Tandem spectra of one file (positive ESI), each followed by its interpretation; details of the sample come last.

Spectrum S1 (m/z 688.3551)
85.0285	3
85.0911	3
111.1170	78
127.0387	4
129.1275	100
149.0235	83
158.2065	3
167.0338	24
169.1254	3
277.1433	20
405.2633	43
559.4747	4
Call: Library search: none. Formula candidates: C33H54NO14+ (87% of fragment height). The first would be C33H50O14 as [M+NH4]+. Assuming C33H54NO14+: peaks explained: 405.2633 C24H37O5+, 277.1433 C16H21O4+, 167.0338 C8H7O4+, 149.0235 C8H5O3+, 129.1275 C8H17O+, 127.0387 C6H7O3+, 111.1170 C8H15+. Observed at 273 s.

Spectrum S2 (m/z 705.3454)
79.0546	3	C6H7+
85.0288	2	C4H5O2+
95.0857	4	C7H11+
147.1163	4	C11H15+
150.8497	2
171.9459	2
226.9741	3
247.1305	3	C13H20NaO3+
267.3049	3	C19H39+
308.2213	3
313.1527	3
341.7698	3
465.2086	17	C22H34NaO9+
481.2047	19	C22H34NaO10+
576.5057	13
622.4702	3
705.3447	100	precursor
Call: Best ion formula, uncertain: C35H54NaO13+. (p = 0.79). Observed at 285 s.

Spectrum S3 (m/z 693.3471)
79.0544	1	C6H7+
81.0337	3	C5H5O+
81.0700	1	C6H9+
83.0164	1
83.0858	1	C6H11+
85.0287	3	C4H5O2+
91.0392	1	C3H7O3+
91.0543	1	C7H7+
93.0702	2	C7H9+
95.0494	1	C6H7O+
95.0856	1	C7H11+
97.0286	1	C5H5O2+
105.0699	2	C8H9+
119.0852	1	C9H11+
129.0699	1	C10H9+
131.0857	1	C10H11+
133.1015	1
147.1167	3	C11H15+
157.1019	1	C12H13+
171.1165	1
175.1768	1
193.1231	1	C12H17O2+
211.1340	1
243.0846	1	C9H16NaO6+
247.1301	1
465.2094	18	C22H34NaO9+
469.2049	20	C21H34NaO10+
693.3466	100	precursor
Call: Best ion formula, uncertain: C34H54NaO13+. (p = 0.63). Observed at 297 s.

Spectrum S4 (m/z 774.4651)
79.0545	41	C6H7+
81.0338	70	C5H5O+
81.0701	61	C6H9+
83.0857	39	C6H11+
91.0543	57	C7H7+
93.0700	58	C7H9+
95.0492	37	C6H7O+
95.0856	38	C7H11+
105.0700	64	C8H9+
107.0856	38	C8H11+
119.0857	66	C9H11+
121.1012	42	C9H13+
131.0857	46	C10H11+
133.1013	71	C10H13+
145.1015	31	C11H13+
147.1169	80	C11H15+
157.1012	45	C12H13+
159.1170	37	C12H15+
161.1327	34	C12H17+
175.1119	42	C12H15O+
193.1224	100	C12H17O2+
211.1329	74	C12H19O3+
241.1956	31	C18H25+
259.2057	72	C18H27O+
267.1595	40	C15H23O4+
285.1694	61	C15H25O5+
333.2426	43	C21H33O3+
543.3680	32
Call: Likely formula C39H64O14 ([M+NH4]+, ion C39H68NO14+). (p = 0.79). Observed at 297 s.

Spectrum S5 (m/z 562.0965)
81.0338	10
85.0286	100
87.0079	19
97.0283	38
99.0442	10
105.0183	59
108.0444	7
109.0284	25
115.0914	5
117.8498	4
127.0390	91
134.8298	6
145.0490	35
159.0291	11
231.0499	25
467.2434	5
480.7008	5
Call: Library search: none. Formula candidates: C28H20NO12+ (85% of fragment height). Low-mass fragments fit 159.0291 C6H7O5+, 127.0390 C6H7O3+, 109.0284 C6H5O2+, 108.0444 C6H6NO+, 105.0183 C3H5O4+, 99.0442 C5H7O2+, 97.0283 C5H5O2+, 87.0079 C3H3O3+, 85.0286 C4H5O2+, 81.0338 C5H5O+. Observed at 261 s.

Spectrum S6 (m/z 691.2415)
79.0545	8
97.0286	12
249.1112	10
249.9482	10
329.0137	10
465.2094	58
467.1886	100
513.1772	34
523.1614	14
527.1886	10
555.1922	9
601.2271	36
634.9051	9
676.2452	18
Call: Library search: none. Formula: undetermined. Low-mass fragments fit 97.0286 C5H5O2+, 79.0545 C6H7+. Observed at 269 s.

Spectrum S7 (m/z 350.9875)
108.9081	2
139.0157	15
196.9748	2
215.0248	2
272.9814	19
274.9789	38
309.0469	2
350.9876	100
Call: Reads as inorganic or metal-containing ion. (p = 0.80). Observed at 276 s.

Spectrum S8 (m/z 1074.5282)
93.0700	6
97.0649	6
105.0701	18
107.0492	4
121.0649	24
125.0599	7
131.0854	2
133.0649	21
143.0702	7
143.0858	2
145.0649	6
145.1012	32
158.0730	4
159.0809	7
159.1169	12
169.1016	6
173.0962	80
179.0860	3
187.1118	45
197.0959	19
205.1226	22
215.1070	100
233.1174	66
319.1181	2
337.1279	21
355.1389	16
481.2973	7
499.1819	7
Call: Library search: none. Formula: undetermined. Low-mass fragments fit 169.1016 C13H13+, 159.1169 C12H15+, 145.1012 C11H13+, 143.0702 C7H11O3+, 125.0599 C7H9O2+, 121.0649 C8H9O+, 105.0701 C8H9+, 97.0649 C6H9O+, 93.0700 C7H9+. Observed at 261 s.

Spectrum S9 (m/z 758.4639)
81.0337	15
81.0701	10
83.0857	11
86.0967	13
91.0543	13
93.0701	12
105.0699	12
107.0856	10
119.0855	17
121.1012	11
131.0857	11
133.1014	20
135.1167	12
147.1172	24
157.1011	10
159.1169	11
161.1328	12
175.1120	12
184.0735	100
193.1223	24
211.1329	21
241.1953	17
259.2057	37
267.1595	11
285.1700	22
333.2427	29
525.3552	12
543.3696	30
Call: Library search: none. Formula candidates: C46H64NO8+ (96% of fragment height). Low-mass fragments fit 161.1328 C12H17+, 159.1169 C12H15+, 157.1011 C12H13+, 147.1172 C11H15+, 135.1167 C10H15+, 133.1014 C10H13+, 131.0857 C10H11+, 121.1012 C9H13+, 119.0855 C9H11+, 107.0856 C8H11+, 105.0699 C8H9+, 93.0701 C7H9+, 91.0543 C7H7+, 86.0967 C5H12N+, 83.0857 C6H11+, 81.0701 C6H9+, 81.0337 C5H5O+. Observed at 294 s.

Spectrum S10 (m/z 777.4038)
76.0797	2
132.9047	2
242.9425	2
467.1892	12	C21H32NaO10+
469.2049	3	C21H34NaO10+
530.6601	3
551.2819	12	C27H44NaO10+
777.4044	100	precursor
Call: Best ion formula, uncertain: C39H62NaO14+. (p = 0.88). Observed at 283 s.
Structure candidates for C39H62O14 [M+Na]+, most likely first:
- Pamaqueside, CC1CCC2(OC1)OC1CC3C4CCC5CC(OC6OC(CO)C(OC7OC(CO)C(O)C(O)C7O)C(O)C6O)CCC5(C)C4C(=O)CC3(C)C1C2C: 11%
- not listed: 89%

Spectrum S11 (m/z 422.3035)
86.0966	13	C5H12N+
104.1071	100	C5H14NO+
125.0001	8	C2H6O4P+
184.0735	28	C5H15NO4P+
422.3028	13	precursor
Call: Best ion formula, uncertain: C21H45NO5P+. (p = 0.81). Observed at 283 s.
Structure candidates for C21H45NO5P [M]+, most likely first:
- CCCCCCCCCCCCCCCC(=O)OP(=O)(O)OCC[N+](C)(C)C: 10%
- not listed: 90%

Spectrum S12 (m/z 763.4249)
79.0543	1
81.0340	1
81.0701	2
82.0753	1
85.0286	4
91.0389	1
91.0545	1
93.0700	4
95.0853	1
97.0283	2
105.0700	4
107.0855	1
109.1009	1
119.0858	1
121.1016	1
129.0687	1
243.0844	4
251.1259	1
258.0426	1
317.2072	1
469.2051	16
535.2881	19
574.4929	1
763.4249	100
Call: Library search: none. Formula: undetermined. Low-mass fragments fit 121.1016 C9H13+, 119.0858 C9H11+, 109.1009 C8H13+, 107.0855 C8H11+, 105.0700 C8H9+, 97.0283 C5H5O2+, 93.0700 C7H9+, 91.0545 C7H7+, 91.0389 C3H7O3+, 85.0286 C4H5O2+, 81.0701 C6H9+, 81.0340 C5H5O+, 79.0543 C6H7+. Observed at 294 s.

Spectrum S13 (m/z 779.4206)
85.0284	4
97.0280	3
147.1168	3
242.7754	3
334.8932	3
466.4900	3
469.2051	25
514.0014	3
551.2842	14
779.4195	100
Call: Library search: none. Formula: undetermined. Low-mass fragments fit 147.1168 C11H15+, 85.0284 C4H5O2+. Observed at 276 s.

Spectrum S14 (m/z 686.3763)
79.0544	22	C6H7+
81.0701	17	C6H9+
83.0855	4	C6H11+
91.0543	13	C7H7+
93.0701	34	C7H9+
95.0489	5	C6H7O+
95.0858	4	C7H11+
105.0700	23	C8H9+
107.0491	5	C7H7O+
107.0857	7	C8H11+
109.0645	4	C7H9O+
117.0695	5	C9H9+
119.0856	8	C9H11+
121.1011	6	C9H13+
123.0807	7	C8H11O+
129.0693	5	C10H9+
135.1168	7	C10H15+
145.1014	22	C11H13+
147.1166	35	C11H15+
163.1121	21	C11H15O+
171.1171	34	C13H15+
181.1224	5	C11H17O2+
189.1281	7	C13H17O+
191.1085	6
207.1374	25	C13H19O2+
281.1753	56	C16H25O4+
283.1543	58	C15H23O5+
489.2860	100	C28H41O7+ (loss of C6H15NO6)
Call: Likely formula C34H52O13 ([M+NH4]+, ion C34H56NO13+). (p = 0.89). Observed at 278 s.

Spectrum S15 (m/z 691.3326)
79.0545	3	C6H7+
93.0700	3	C7H9+
163.1119	3	C11H15O+
175.8287	2
190.7890	2
243.0840	3	C9H16NaO6+
288.1969	3
404.7524	2
458.0079	3
465.2096	28	C22H34NaO9+
467.1884	18	C21H32NaO10+
484.0989	2
691.3309	100	precursor
Call: Best ion formula, uncertain: C34H52NaO13+. (p = 0.53). Observed at 278 s.

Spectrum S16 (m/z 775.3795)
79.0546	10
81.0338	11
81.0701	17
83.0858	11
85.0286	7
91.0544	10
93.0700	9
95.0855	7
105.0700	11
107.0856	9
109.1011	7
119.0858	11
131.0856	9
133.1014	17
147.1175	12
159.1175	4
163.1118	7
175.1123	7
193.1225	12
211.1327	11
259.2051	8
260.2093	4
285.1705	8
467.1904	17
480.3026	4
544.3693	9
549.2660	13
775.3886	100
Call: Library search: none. Formula: undetermined. Low-mass fragments fit 163.1118 C11H15O+, 159.1175 C12H15+, 147.1175 C11H15+, 133.1014 C10H13+, 131.0856 C10H11+, 119.0858 C9H11+, 109.1011 C8H13+, 107.0856 C8H11+, 105.0700 C8H9+, 95.0855 C7H11+, 93.0700 C7H9+, 91.0544 C7H7+, 85.0286 C4H5O2+, 83.0858 C6H11+, 81.0701 C6H9+, 81.0338 C5H5O+, 79.0546 C6H7+. Possible markers: 91.0544 (benzyl or tropylium). Observed at 296 s.

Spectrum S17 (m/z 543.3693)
79.0545	6	C6H7+
81.0701	15	C6H9+
91.0543	5	C7H7+
93.0702	5	C7H9+
95.0857	7	C7H11+
105.0698	5	C8H9+
107.0855	6	C8H11+
109.1011	5	C8H13+
117.0695	5	C9H9+
119.0859	6	C9H11+
125.0964	5	C8H13O+
131.0858	13	C10H11+
133.1014	4	C10H13+
135.1169	5	C10H15+
143.0854	5	C11H11+
145.1010	14	C11H13+
157.1010	5	C12H13+
159.1172	7	C12H15+
171.1170	6	C13H15+
173.1328	7	C13H17+
197.1328	5	C15H17+
223.1473	4	C17H19+
259.2050	5	C18H27O+
267.1588	6	C15H23O4+
353.1914	4
451.3199	16	C30H43O3+ (loss of C3H8O3)
525.3602	22
543.3681	100	precursor
Call: Composition C33H51O6+; not identified further. (p = 0.98). Observed at 294 s.

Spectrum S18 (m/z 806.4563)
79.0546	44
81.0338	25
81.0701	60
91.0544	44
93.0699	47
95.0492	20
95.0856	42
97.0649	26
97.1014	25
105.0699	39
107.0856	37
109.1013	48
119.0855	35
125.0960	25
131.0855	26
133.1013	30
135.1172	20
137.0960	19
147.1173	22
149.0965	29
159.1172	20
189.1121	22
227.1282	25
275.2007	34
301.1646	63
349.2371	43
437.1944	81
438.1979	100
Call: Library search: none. Formula: undetermined. Low-mass fragments fit 159.1172 C12H15+, 149.0965 C10H13O+, 147.1173 C11H15+, 137.0960 C9H13O+, 135.1172 C10H15+, 133.1013 C10H13+, 131.0855 C10H11+, 125.0960 C8H13O+, 119.0855 C9H11+, 109.1013 C8H13+, 107.0856 C8H11+, 105.0699 C8H9+, 97.1014 C7H13+, 97.0649 C6H9O+, 95.0856 C7H11+, 95.0492 C6H7O+, 93.0699 C7H9+, 91.0544 C7H7+, 81.0701 C6H9+, 81.0338 C5H5O+, 79.0546 C6H7+. Possible markers: 91.0544 (benzyl or tropylium). Observed at 290 s.

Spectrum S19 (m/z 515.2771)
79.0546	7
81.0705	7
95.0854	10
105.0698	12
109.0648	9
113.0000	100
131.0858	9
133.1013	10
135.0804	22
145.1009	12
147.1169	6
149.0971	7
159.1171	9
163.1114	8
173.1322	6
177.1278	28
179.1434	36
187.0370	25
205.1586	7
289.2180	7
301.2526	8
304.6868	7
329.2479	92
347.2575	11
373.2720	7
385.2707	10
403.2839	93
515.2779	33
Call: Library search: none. Formula candidates: C26H44O8P+ (100% of fragment height). Low-mass fragments fit 173.1322 C13H17+, 159.1171 C12H15+, 147.1169 C11H15+, 145.1009 C11H13+, 135.0804 C9H11O+, 133.1013 C10H13+, 131.0858 C10H11+, 109.0648 C7H9O+, 105.0698 C8H9+, 95.0854 C7H11+, 81.0705 C6H9+, 79.0546 C6H7+. Observed at 270 s.

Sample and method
Organism: Cucumis melo
Instrument: Q Exactive
Material: leaf 5
Treatment: uninoculated control
Study: bacterized plants
Repository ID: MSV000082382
